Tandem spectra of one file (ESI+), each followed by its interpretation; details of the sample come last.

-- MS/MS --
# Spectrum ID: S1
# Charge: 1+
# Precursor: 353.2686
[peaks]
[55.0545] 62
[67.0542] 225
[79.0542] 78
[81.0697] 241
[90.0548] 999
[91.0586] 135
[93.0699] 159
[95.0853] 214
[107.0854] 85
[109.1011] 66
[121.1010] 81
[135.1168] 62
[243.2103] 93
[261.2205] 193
C21H37O4+; most likely C21H36O4 as [M+H]+. No structure assigned. Retention 488 s.

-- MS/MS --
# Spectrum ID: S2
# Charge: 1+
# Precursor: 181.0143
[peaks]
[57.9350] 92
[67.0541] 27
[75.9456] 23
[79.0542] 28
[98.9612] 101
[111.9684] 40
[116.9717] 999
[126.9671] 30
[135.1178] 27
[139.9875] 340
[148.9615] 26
Reads as inorganic or metal-containing ion. Retention 488 s.

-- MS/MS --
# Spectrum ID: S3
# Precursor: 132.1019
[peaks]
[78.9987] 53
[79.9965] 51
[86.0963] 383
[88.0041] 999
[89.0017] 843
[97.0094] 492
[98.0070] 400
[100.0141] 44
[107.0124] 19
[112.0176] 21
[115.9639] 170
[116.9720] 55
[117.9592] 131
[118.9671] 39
The ion is C6H14NO2+. Some main peaks are unassigned, so the spectrum may be mixed. Retention 488 s.

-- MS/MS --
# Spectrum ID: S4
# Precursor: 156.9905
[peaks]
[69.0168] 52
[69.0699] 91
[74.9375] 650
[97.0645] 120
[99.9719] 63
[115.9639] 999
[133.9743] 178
Reads as inorganic or metal-containing ion. Retention 489 s.

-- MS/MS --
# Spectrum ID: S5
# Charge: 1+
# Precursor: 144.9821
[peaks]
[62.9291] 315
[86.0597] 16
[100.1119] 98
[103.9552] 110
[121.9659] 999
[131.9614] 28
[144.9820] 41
Reads as inorganic or metal-containing ion. Retention 489 s.

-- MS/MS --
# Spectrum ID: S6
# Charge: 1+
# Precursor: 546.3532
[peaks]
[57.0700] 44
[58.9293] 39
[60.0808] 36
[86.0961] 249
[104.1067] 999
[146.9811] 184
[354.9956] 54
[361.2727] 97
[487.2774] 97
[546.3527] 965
C26H54NNaO7P+; most likely C26H54NO7P as [M+Na]+. No structure assigned. Likely class: Glycerophospholipids. Retention 490 s.
Peak assignments: 57.0700 C4H9+; 86.0961 C5H12N+; 104.1067 C5H14NO+; 146.9811 C2H5NaO4P+; 361.2727 C23H37O3+; 487.2774 C23H45NaO7P+ loss of C3H9N; 546.3527 C26H54NNaO7P+ (precursor)

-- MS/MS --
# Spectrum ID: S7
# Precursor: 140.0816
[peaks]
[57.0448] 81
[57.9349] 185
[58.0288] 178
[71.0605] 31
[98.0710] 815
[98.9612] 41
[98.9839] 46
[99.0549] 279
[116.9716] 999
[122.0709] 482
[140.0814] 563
C6H10N3O+; most likely C6H9N3O as [M+H]+. No structure assigned. Retention 491 s.
Peak assignments: 57.0448 C2H5N2+ loss of C4H5NO; 58.0288 C2H4NO+ loss of C4H6N2; 98.0710 C4H8N3+ loss of C2H2O; 99.0549 C4H7N2O+ loss of C2H3N; 122.0709 C6H8N3+ loss of H2O; 140.0814 C6H10N3O+ (precursor)

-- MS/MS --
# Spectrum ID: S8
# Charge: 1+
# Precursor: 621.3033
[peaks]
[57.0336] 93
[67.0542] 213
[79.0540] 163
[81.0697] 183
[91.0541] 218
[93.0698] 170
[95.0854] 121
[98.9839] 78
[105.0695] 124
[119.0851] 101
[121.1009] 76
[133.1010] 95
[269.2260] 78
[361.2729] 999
Tentatively the lipid LPI 20:4 (C29H49O12P, [M+H]+). Retention 492 s.
Peak assignments: 57.0336 C3H5O+; 67.0542 C5H7+; 79.0540 C6H7+; 81.0697 C6H9+; 91.0541 C7H7+; 93.0698 C7H9+; 95.0854 C7H11+; 98.9839 H4O4P+; 105.0695 C8H9+; 119.0851 C9H11+; 121.1009 C9H13+; 133.1010 C10H13+; 269.2260 C20H29+; 361.2729 C23H37O3+

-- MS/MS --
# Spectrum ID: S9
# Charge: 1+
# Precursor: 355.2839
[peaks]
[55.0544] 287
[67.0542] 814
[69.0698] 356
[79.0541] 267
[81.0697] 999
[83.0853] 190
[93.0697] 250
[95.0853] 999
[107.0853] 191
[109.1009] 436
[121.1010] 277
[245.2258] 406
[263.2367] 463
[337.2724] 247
C21H39O4+; most likely C21H38O4 as [M+H]+. No structure assigned. Retention 495 s.
Peak assignments: 55.0544 C4H7+; 67.0542 C5H7+; 69.0698 C5H9+; 79.0541 C6H7+; 81.0697 C6H9+; 83.0853 C6H11+; 93.0697 C7H9+; 95.0853 C7H11+; 107.0853 C8H11+; 109.1009 C8H13+; 121.1010 C9H13+; 245.2258 C18H29+; 263.2367 C18H31O+ loss of C3H8O3; 337.2724 C21H37O3+ loss of H2O

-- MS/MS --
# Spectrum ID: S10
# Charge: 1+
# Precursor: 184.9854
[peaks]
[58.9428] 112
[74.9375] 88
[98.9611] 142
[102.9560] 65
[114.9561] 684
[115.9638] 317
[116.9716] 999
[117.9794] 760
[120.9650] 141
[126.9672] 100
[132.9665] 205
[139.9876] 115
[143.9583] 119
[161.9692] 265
Reads as inorganic or metal-containing ion. Retention 495 s.

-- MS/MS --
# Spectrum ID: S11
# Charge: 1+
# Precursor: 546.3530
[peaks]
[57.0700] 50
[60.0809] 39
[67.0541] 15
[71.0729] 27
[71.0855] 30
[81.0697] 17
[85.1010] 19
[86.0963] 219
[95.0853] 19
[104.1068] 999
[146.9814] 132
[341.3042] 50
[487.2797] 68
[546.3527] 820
C26H54NNaO7P+; most likely C26H54NO7P as [M+Na]+. No structure assigned. Likely class: Glycerophospholipids. Retention 497 s.
Peak assignments: 57.0700 C4H9+; 86.0963 C5H12N+; 104.1068 C5H14NO+; 146.9814 C2H5NaO4P+; 341.3042 C21H41O3+; 487.2797 C23H45NaO7P+ loss of C3H9N; 546.3527 C26H54NNaO7P+ (precursor)

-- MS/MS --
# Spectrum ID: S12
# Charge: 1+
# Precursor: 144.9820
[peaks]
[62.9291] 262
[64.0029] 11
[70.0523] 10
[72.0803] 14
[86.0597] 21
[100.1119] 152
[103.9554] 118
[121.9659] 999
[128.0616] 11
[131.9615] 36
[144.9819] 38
Reads as inorganic or metal-containing ion. Retention 497 s.

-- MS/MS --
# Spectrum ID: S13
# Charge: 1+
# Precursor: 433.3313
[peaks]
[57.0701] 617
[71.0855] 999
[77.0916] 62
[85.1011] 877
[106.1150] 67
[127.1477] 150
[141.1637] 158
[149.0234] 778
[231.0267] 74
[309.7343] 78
C27H45O4+; most likely C27H44O4 as [M+H]+. No structure assigned. Retention 498 s.
Peak assignments: 57.0701 C4H9+; 71.0855 C5H11+; 85.1011 C6H13+; 127.1477 C9H19+; 141.1637 C10H21+; 149.0234 C8H5O3+
Ranked candidates for C27H44O4 [M+H]+: CC(C)CCCCCCCOC(=O)c1ccccc1C(=O)OCCCCCCC(C)C (0.14); 2-O-decyl 1-O-nonyl benzene-1,2-dicarboxylate, CCCCCCCCCCOC(=O)c1ccccc1C(=O)OCCCCCCCCC (0.09); other (0.77)

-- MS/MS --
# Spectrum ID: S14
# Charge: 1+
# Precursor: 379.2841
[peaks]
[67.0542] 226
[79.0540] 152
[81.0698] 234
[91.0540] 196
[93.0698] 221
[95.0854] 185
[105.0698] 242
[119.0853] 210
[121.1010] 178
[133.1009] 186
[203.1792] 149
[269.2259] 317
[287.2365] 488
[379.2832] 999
Tentatively the lipid MG 20:4 (C23H38O4, [M+H]+). Retention 499 s.
Peak assignments: 67.0542 C5H7+; 79.0540 C6H7+; 81.0698 C6H9+; 91.0540 C7H7+; 93.0698 C7H9+; 95.0854 C7H11+; 105.0698 C8H9+; 119.0853 C9H11+; 121.1010 C9H13+; 133.1009 C10H13+; 203.1792 C15H23+; 269.2259 C20H29+; 287.2365 C20H31O+ loss of C3H8O3; 379.2832 C23H39O4+ (precursor)

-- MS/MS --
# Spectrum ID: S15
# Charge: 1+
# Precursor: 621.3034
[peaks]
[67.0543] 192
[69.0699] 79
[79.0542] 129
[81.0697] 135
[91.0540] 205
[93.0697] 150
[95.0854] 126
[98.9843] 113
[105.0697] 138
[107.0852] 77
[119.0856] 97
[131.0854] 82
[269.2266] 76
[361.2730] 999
Tentatively the lipid LPI 20:4 (C29H49O12P, [M+H]+). Retention 499 s.
Peak assignments: 67.0543 C5H7+; 69.0699 C5H9+; 79.0542 C6H7+; 81.0697 C6H9+; 91.0540 C7H7+; 93.0697 C7H9+; 95.0854 C7H11+; 98.9843 H4O4P+; 105.0697 C8H9+; 107.0852 C8H11+; 119.0856 C9H11+; 131.0854 C10H11+; 269.2266 C20H29+; 361.2730 C23H37O3+

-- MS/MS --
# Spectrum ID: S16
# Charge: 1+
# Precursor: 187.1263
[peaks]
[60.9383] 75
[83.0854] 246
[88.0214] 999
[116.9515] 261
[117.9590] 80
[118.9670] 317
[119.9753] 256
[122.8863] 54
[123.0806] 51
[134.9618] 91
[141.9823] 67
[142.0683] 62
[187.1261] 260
Likely 3-cyclohexyl-1,1-dimethylthiourea, CN(C)C(=S)NC1CCCCC1 (C9H18N2S, [M+H]+). Retention 500 s.
Peak assignments: 83.0854 C6H11+ from *C1CCCCC1; 88.0214 C3H6NS+ loss of C6H13N; 142.0683 C7H12NS+ loss of C2H7N; 187.1261 C9H19N2S+ (precursor)
Ranked candidates for C9H18N2S [M+H]+: 3-cyclohexyl-1,1-dimethylthiourea, CN(C)C(=S)NC1CCCCC1 (0.72); other (0.28)

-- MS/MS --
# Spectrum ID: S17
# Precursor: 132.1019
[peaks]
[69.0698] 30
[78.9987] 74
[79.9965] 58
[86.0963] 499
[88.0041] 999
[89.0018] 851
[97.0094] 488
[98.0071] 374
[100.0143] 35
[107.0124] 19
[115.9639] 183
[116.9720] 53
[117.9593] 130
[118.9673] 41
The ion is C6H14NO2+. May be an in-source fragment. Some main peaks are unassigned, so the spectrum may be mixed. Retention 502 s.

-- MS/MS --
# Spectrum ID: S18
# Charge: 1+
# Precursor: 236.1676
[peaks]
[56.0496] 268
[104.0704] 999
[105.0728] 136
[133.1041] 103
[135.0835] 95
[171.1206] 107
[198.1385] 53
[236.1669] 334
Ranked ion formulas (unconfirmed): C11H26NO2S+, score 0.75. The first would be C11H25NO2S as [M+H]+. If C11H26NO2S+: fragments: 171.1206 C10H19S+, 135.0835 C6H15OS+, 133.1041 C7H17S+, 104.0704 C4H10NO2+, 56.0496 C3H6N+. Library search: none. Retention 504 s.

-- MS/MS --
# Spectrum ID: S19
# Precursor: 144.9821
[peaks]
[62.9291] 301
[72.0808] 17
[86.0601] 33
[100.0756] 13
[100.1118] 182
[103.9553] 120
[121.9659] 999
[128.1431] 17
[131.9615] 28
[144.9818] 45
Reads as inorganic or metal-containing ion. A better scan would help confirm this. Retention 504 s.

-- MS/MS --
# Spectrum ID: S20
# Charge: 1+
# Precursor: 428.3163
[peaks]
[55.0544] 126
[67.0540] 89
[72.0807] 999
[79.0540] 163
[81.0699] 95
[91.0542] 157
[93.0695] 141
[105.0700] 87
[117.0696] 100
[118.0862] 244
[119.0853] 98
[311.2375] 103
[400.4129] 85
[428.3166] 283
Tentatively the lipid FA 22:6 amide of valine (C27H41NO3, [M+H]+). Retention 504 s.
Peak assignments: 55.0544 C4H7+; 67.0540 C5H7+; 72.0807 C4H10N+; 79.0540 C6H7+; 81.0699 C6H9+; 91.0542 C7H7+; 93.0695 C7H9+; 105.0700 C8H9+; 117.0696 C9H9+; 118.0862 C5H12NO2+; 119.0853 C9H11+; 311.2375 C22H31O+; 428.3166 C27H42NO3+ (precursor)

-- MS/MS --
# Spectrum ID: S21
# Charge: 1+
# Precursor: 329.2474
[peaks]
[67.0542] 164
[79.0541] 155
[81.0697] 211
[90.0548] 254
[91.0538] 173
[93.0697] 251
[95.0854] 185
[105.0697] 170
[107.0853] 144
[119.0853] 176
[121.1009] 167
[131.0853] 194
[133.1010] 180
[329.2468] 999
The ion is C22H33O2+. Retention 505 s.
Peak assignments: 67.0542 C5H7+; 79.0541 C6H7+; 81.0697 C6H9+; 91.0538 C7H7+; 93.0697 C7H9+; 95.0854 C7H11+; 105.0697 C8H9+; 107.0853 C8H11+; 119.0853 C9H11+; 121.1009 C9H13+; 131.0853 C10H11+; 133.1010 C10H13+; 329.2468 C22H33O2+ (precursor)

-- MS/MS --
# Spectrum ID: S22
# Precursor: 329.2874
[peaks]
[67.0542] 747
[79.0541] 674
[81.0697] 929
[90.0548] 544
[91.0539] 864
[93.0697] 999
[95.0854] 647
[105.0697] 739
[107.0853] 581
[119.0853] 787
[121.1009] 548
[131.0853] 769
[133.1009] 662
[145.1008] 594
Fragments with one fitting formula: 121.1009 C9H13+, 119.0853 C9H11+, 107.0853 C8H11+, 105.0697 C8H9+, 95.0854 C7H11+, 93.0697 C7H9+, 91.0539 C7H7+, 90.0548 C3H8NO2+, 81.0697 C6H9+, 79.0541 C6H7+, 67.0542 C5H7+. Formula: undetermined. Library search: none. Retention 505 s.

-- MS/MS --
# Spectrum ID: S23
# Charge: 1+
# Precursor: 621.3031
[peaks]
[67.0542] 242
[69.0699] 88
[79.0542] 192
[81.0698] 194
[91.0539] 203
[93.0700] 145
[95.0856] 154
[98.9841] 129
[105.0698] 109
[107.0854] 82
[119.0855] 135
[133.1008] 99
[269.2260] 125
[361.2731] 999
Tentatively the lipid LPI 20:4 (C29H49O12P, [M+H]+). Retention 506 s.
Peak assignments: 67.0542 C5H7+; 69.0699 C5H9+; 79.0542 C6H7+; 81.0698 C6H9+; 91.0539 C7H7+; 93.0700 C7H9+; 95.0856 C7H11+; 98.9841 H4O4P+; 105.0698 C8H9+; 107.0854 C8H11+; 119.0855 C9H11+; 133.1008 C10H13+; 269.2260 C20H29+; 361.2731 C23H37O3+

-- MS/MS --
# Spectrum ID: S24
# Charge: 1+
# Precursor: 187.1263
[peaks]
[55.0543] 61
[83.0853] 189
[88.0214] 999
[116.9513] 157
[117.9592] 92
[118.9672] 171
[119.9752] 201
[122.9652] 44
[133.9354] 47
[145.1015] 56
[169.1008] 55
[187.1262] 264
Likely 3-cyclohexyl-1,1-dimethylthiourea, CN(C)C(=S)NC1CCCCC1 (C9H18N2S, [M+H]+). Retention 508 s.
Peak assignments: 55.0543 C4H7+; 83.0853 C6H11+ from *C1CCCCC1; 88.0214 C3H6NS+ loss of C6H13N; 187.1262 C9H19N2S+ (precursor)
Ranked candidates for C9H18N2S [M+H]+: 3-cyclohexyl-1,1-dimethylthiourea, CN(C)C(=S)NC1CCCCC1 (0.72); other (0.28)

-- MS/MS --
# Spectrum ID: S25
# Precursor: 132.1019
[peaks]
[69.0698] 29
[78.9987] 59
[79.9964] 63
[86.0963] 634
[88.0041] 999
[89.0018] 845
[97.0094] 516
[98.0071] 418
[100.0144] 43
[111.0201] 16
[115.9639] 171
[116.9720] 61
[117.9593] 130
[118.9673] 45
The ion is C6H14NO2+. Some main peaks are unassigned, so the spectrum may be mixed. Retention 508 s.

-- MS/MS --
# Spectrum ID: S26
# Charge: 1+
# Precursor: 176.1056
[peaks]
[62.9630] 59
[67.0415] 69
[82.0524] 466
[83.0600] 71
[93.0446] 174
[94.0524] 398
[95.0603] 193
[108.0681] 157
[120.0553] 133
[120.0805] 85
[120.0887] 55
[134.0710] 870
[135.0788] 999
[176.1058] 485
Fragments with one fitting formula: 134.0710 C7H8N3+, 120.0805 C8H10N+, 120.0553 C6H6N3+. Formula: undetermined. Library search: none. Retention 509 s.

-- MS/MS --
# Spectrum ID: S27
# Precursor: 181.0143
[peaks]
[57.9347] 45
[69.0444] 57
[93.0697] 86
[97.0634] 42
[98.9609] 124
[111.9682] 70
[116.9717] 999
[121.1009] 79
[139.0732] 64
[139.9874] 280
Reads as inorganic or metal-containing ion. Retention 509 s.

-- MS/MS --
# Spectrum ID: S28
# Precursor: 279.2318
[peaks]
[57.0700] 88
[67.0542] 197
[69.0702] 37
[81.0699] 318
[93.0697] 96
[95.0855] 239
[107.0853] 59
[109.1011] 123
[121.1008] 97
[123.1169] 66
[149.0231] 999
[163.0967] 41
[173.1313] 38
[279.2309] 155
The ion is C18H31O2+. Retention 510 s.

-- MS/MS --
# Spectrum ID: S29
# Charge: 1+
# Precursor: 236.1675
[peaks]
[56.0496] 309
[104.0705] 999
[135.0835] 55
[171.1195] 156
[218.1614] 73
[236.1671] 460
Ranked ion formulas (unconfirmed): C11H26NO2S+, score 0.62. The first would be C11H25NO2S as [M+H]+. If C11H26NO2S+: fragments: 171.1195 C10H19S+, 135.0835 C6H15OS+, 104.0705 C4H10NO2+, 56.0496 C3H6N+. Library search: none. Retention 511 s.

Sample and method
Sample origin: Mus musculus
Mass spectrometer: Q Exactive
Study: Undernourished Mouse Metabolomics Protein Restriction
